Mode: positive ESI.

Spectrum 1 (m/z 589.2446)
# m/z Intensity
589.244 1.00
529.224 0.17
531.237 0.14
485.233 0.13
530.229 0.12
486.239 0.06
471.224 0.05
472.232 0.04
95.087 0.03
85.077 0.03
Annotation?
Precursor loses C2H4O2 to 529.224. Formula: undetermined. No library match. Retention 5.8 min.

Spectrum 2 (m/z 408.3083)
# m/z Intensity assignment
81.019 1.00 CH5O4+
250.178 0.83
89.060 0.64
94.027 0.46
195.123 0.38
133.086 0.29
221.178 0.25 C14H23NO+•
178.123 0.20 C11H16NO+
206.154 0.17 C13H20NO+
266.178 0.17
Annotation?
Best ion formula, uncertain: C24H42NO4+. This scan alone may not settle the call. Retention 5.8 min.

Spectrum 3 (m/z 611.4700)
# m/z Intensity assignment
89.060 1.00
95.086 0.88 C7H11+
81.071 0.85 C6H9+
119.086 0.80 C9H11+
121.102 0.73 C9H13+
93.070 0.68 C7H9+
145.101 0.64 C11H13+
133.101 0.61 C10H13+
259.206 0.57 C18H27O+
109.102 0.56 C8H13+
Which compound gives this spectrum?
Best ion formula, uncertain: C39H63O5+. This scan alone may not settle the call. Retention 5.8 min.

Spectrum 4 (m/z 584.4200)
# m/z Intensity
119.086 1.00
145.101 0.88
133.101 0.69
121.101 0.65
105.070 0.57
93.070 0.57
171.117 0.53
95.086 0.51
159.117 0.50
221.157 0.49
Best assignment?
Low-mass fragments fit 171.117 C13H15+, 159.117 C12H15+, 145.101 C11H13+, 133.101 C10H13+, 121.101 C9H13+, 119.086 C9H11+, 105.070 C8H9+, 95.086 C7H11+, 93.070 C7H9+. Formula: undetermined. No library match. Retention 5.8 min.

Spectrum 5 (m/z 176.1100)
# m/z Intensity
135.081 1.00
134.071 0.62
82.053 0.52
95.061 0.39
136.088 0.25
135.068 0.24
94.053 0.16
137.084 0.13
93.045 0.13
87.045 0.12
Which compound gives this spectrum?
Formula: undetermined. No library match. Retention 5.9 min.

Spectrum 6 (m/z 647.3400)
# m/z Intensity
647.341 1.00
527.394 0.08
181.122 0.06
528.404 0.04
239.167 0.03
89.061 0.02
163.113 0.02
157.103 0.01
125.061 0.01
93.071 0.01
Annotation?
Low-mass fragments fit 163.113 C11H15O+, 125.061 C7H9O2+, 93.071 C7H9+. Formula: undetermined. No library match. Retention 5.9 min.

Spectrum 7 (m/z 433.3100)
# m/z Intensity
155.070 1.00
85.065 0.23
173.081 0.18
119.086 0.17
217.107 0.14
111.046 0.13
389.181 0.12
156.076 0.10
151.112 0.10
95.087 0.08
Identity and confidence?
Composition C30H41O2+; not identified further. This scan alone may not settle the call. Much of the strong signal is not assigned to this ion. Retention 5.9 min.

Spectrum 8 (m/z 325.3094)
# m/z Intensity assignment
325.310 1.00 C21H41O2+ (precursor)
95.086 0.32 C7H11+
109.102 0.29 C8H13+
81.070 0.23 C6H9+
83.086 0.23 C6H11+
97.102 0.20 C7H13+
123.117 0.15 C9H15+
85.065 0.12 C5H9O+
137.133 0.08 C10H17+
121.102 0.08 C9H13+
Annotation?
Ion C21H41O2+, likely [M+H]+ of C21H40O2; structure open. Retention 5.9 min.

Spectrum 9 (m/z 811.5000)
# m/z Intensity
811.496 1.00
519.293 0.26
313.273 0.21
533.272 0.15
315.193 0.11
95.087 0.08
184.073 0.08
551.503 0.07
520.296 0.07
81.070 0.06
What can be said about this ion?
Low-mass fragments fit 81.070 C6H9+. Formula: undetermined. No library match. Retention 5.9 min.

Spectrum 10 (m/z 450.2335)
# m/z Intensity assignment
155.070 1.00 C8H11O3+
433.207 0.81 C20H33O10+ (NH3 lost)
434.211 0.25
173.081 0.23 C8H13O4+
217.107 0.17 C10H17O5+
111.044 0.11 C6H7O2+
156.074 0.11
283.263 0.10
389.181 0.09 C18H29O9+ (C2H7NO lost)
141.127 0.09 C9H17O+
What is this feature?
Tentatively 1,4,7,14,17,20-hexaoxacyclohexacosane-8,13,21,26-tetrone, O=C1CCCCC(=O)OCCOCCOC(=O)CCCCC(=O)OCCOCCO1 (C20H32O10, [M+NH4]+). Class: Carboxylic acids and derivatives. This scan alone may not settle the call. Retention 5.8 min.
Ranked candidates for C20H32O10 [M+NH4]+: 1,4,7,14,17,20-hexaoxacyclohexacosane-8,13,21,26-tetrone, O=C1CCCCC(=O)OCCOCCOC(=O)CCCCC(=O)OCCOCCO1: 0.68 | other: 0.32

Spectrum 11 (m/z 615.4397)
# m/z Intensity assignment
181.122 1.00 C11H17O2+
221.153 0.74
119.086 0.53 C9H11+
163.112 0.52 C11H15O+
615.440 0.42 C41H59O4+ (precursor)
133.101 0.42 C10H13+
125.060 0.38 C7H9O2+
107.086 0.38 C8H11+
93.070 0.36 C7H9+
165.091 0.36 C10H13O2+
Which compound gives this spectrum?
Best ion formula, uncertain: C41H59O4+. This scan alone may not settle the call. Retention 5.8 min.

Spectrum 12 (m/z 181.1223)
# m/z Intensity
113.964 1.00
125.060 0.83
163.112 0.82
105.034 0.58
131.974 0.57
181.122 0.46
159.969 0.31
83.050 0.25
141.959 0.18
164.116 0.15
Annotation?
Ion C11H17O2+, likely [M+H]+ of C11H16O2; structure open. Much of the strong signal is not assigned to this ion. Retention 5.8 min.

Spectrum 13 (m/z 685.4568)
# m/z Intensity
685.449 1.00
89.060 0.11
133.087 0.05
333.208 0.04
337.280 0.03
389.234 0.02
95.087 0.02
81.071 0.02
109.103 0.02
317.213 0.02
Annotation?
Low-mass fragments fit 89.060 C4H9O2+, 81.071 C6H9+. Formula: undetermined. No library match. Retention 5.8 min.

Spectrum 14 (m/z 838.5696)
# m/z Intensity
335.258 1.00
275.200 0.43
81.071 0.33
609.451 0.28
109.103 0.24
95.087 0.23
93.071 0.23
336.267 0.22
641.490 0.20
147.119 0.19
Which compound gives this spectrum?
Formula: undetermined. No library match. Retention 5.9 min.

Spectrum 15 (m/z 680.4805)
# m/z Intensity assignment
495.266 1.00 C30H40O4P+
439.203 0.63 C26H32O4P+
607.391 0.49 C38H56O4P+ (C4H11N lost)
551.328 0.46 C34H48O4P+
496.269 0.38
383.140 0.37 C22H24O4P+
663.452 0.30
608.394 0.24
552.332 0.21
440.206 0.21
Which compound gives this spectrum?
Likely Tris(2,4-di-tert-butylphenyl)phosphate, CC(C)(C)c1ccc(OP(=O)(Oc2ccc(C(C)(C)C)cc2C(C)(C)C)Oc2ccc(C(C)(C)C)cc2C(C)(C)C)c(C(C)(C)C)c1 (C42H63O4P, [M+NH4]+). Class: Organic phosphoric acids and derivatives. Retention 5.9 min.
Ranked candidates for C42H63O4P [M+NH4]+: Tris(2,4-di-tert-butylphenyl)phosphate, CC(C)(C)c1ccc(OP(=O)(Oc2ccc(C(C)(C)C)cc2C(C)(C)C)Oc2ccc(C(C)(C)C)cc2C(C)(C)C)c(C(C)(C)C)c1: 0.85 | other: 0.15

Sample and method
Organism or sample type: Zea mays
Mass spectrometer: Q-Exactive
This injection: method: Q-Exactive LC-MS/MS
Data set: 3D-Maize I
